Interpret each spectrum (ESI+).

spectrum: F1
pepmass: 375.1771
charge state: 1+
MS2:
    74.0972:11 C4H12N+
    80.9484:11
    113.1415:5
    122.0595:5
    220.9165:10
    243.0990:6 C10H15N2O5+ (loss of C6H12O3)
    244.1072:9 C10H16N2O5+•
    256.1069:8 C11H16N2O5+•
    257.1140:12 C11H17N2O5+ (loss of C5H10O3)
    260.1097:5
    283.1306:7 C13H19N2O5+ (loss of C3H8O3)
    310.1168:8 C14H18N2O6+•
    311.1219:7
    316.1270:11 C13H20N2O7+•
    331.1516:28 C14H23N2O7+ (loss of C2H4O)
    342.1412:6
    360.1524:7
    375.1761:100 C16H27N2O8+ precursor
Ion C16H27N2O8+, likely [M+H]+ of C16H26N2O8; structure open. A better scan would help confirm this. Eluted at 53 s.

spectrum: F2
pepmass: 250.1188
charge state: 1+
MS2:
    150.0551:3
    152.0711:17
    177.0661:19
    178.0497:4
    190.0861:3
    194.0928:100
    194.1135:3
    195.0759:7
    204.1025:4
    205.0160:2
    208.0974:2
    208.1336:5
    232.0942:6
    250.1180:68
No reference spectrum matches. Formula candidates: C12H16N3O3+ (50% of fragment height). Fragments with one fitting formula: 152.0711 C8H10NO2+. Eluted at 118 s.

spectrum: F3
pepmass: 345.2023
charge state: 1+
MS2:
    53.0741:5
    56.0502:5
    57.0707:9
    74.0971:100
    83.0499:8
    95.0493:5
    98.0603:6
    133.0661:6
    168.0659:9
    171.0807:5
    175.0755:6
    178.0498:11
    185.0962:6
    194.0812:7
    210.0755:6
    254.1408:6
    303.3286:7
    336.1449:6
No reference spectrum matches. Formula candidates: C16H29N2O6+ (48% of fragment height). Fragments with one fitting formula: 168.0659 C8H10NO3+, 98.0603 C5H8NO+, 83.0499 C5H7O+, 74.0971 C4H12N+. Eluted at 129 s.

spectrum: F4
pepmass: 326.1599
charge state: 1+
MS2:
    74.0971:65 C4H12N+
    85.0653:17 C5H9O+
    88.0399:56 C3H6NO2+
    127.0760:11 C7H11O2+ (loss of C9H13NO4)
    167.0811:15
    174.0913:20 C11H12NO+ (loss of C5H12O5)
    175.0749:18
    192.1019:16 C11H14NO2+ (loss of C5H10O4)
    202.0858:11
    206.1169:15
    207.1020:13 C12H15O3+ (loss of C4H9NO3)
    220.0971:15 C12H14NO3+ (loss of C4H10O3)
    234.1117:17
    248.0906:13
    262.1065:17
    266.1382:37
    308.1135:29
    326.1599:100 C16H24NO6+ precursor
Ion C16H24NO6+, likely [M+H]+ of C16H23NO6; structure open. Eluted at 139 s.

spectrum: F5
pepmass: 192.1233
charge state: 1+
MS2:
    60.0451:17 C2H6NO+ (loss of C6H12O3)
    71.0497:10 C4H7O+ (loss of C4H11NO3)
    74.0606:100 C3H8NO+ (loss of C5H10O3)
    84.0453:14 C4H6NO+ (loss of C4H12O3)
    87.0443:8 C4H7O2+ (loss of C4H11NO2)
    97.0651:8 C6H9O+ (loss of C2H9NO3)
    98.0606:19 C5H8NO+ (loss of C3H10O3)
    99.0446:39 C5H7O2+ (loss of C3H11NO2)
    100.0761:10 C5H10NO+ (loss of C3H8O3)
    101.0838:6
    104.0709:8 C4H10NO2+ (loss of C4H8O2)
    113.0598:6 C6H9O2+ (loss of C2H9NO2)
    118.0865:90 C5H12NO2+ (loss of C3H6O2)
    142.0859:15 C7H12NO2+ (loss of CH6O2)
    143.0700:8 C7H11O3+ (loss of CH7NO)
    160.0970:45 C7H14NO3+ (loss of CH4O)
    174.0910:9
    192.1216:35 C8H18NO4+ precursor
Ion C8H18NO4+, likely [M+H]+ of C8H17NO4; structure open. Eluted at 49 s.

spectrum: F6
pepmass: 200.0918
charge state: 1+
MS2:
    59.0499:18 C3H7O+ (loss of C6H7NO3)
    74.0970:17
    84.0449:12 C4H6NO+ (loss of C5H8O3)
    86.0969:30 C5H12N+ (loss of C4H2O4)
    88.0762:20 C4H10NO+ (loss of C5H4O3)
    98.0604:42 C5H8NO+ (loss of C4H6O3)
    112.0760:18 C6H10NO+ (loss of C3H4O3)
    113.0599:26 C6H9O2+ (loss of C3H5NO2)
    125.0599:10 C7H9O2+ (loss of C2H5NO2)
    126.0552:100 C6H8NO2+ (loss of C3H6O2)
    128.9509:14
    140.0707:64 C7H10NO2+ (loss of C2H4O2)
    141.0546:12 C7H9O3+ (loss of C2H5NO)
    146.9614:13
    158.0812:99 C7H12NO3+ (loss of C2H2O)
    168.0654:24 C8H10NO3+ (loss of CH4O)
    182.0815:10 C9H12NO3+ (loss of H2O)
    200.0916:17 C9H14NO4+ precursor
Ion C9H14NO4+, likely [M+H]+ of C9H13NO4; structure open. Eluted at 152 s.

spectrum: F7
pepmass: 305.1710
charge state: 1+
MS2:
    82.0656:30 C5H8N+
    109.0767:19 C6H9N2+ (loss of C7H16O6)
    110.0604:100 C6H8NO+ (loss of C7H17NO5)
    111.0444:12 C6H7O2+ (loss of C7H18N2O4)
    125.0709:27 C6H9N2O+ (loss of C7H16O5)
    126.0552:15 C6H8NO2+ (loss of C7H17NO4)
    127.0866:42 C6H11N2O+ (loss of C7H14O5)
    128.0706:15 C6H10NO2+ (loss of C7H15NO4)
    151.0869:46 C8H11N2O+ (loss of C5H14O5)
    152.0712:35 C8H10NO2+ (loss of C5H15NO4)
    169.0973:99 C8H13N2O2+ (loss of C5H12O4)
    172.0967:11 C8H14NO3+ (loss of C5H11NO3)
    213.0897:12
    213.1240:21 C10H17N2O3+ (loss of C3H8O3)
    255.1344:78 C12H19N2O4+ (loss of CH6O2)
    273.1456:33 C12H21N2O5+ (loss of CH4O)
    287.1028:16
    287.1380:18 C13H21NO6+•
Ion formula probably C13H25N2O6+. Eluted at 97 s.

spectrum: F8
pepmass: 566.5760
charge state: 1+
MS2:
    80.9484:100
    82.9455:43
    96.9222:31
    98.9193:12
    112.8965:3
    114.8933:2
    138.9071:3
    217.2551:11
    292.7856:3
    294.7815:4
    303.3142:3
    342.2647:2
Likely inorganic or metal-containing ion. Eluted at 39 s.

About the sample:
Source given for the study: environmental samples
Instrument: Q Exactive HF
Preparation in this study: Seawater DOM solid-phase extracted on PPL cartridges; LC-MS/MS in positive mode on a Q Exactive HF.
This injection: extract: PPL solid-phase extraction; method: LC-MS/MS positive mode, Q Exactive HF; setting: ocean cast 43; material: seawater dissolved organic matter
Dataset: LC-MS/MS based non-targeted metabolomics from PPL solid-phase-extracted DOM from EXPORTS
Tags: DOM, LC-MS/MS
